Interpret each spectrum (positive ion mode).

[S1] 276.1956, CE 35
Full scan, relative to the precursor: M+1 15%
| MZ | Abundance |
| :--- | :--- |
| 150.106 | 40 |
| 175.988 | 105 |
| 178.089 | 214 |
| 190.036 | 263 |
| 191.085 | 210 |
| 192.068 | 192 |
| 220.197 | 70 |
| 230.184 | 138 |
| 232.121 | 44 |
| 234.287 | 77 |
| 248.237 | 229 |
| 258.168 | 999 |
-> Tentative composition C17H26NO2+. Some main peaks are unassigned, so the spectrum may be mixed. RT 80.9 min.

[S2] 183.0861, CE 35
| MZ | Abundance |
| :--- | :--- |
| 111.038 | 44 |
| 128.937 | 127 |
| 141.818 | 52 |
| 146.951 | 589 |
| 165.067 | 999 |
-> Tentative composition C6H15O6+. This scan alone may not settle the call. Some main peaks are unassigned, so the spectrum may be mixed. RT 80.9 min.

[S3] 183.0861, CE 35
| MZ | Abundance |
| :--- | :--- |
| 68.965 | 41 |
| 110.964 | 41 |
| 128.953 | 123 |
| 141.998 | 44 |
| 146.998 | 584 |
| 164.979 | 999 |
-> Tentative composition C6H15O6+. Some main peaks are unassigned, so the spectrum may be mixed. RT 80.9 min.

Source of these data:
Listed for the study as a whole: Petroselinum crispum, blank sample
MS platform: LTQ-FT (Thermo Fisher Scientific)
Run details: organism: Petroselinum crispum; tissue: root; treatment: cultivation shelf grown; cultivar: Paramount
Dataset: LC-MS analysis of parsley
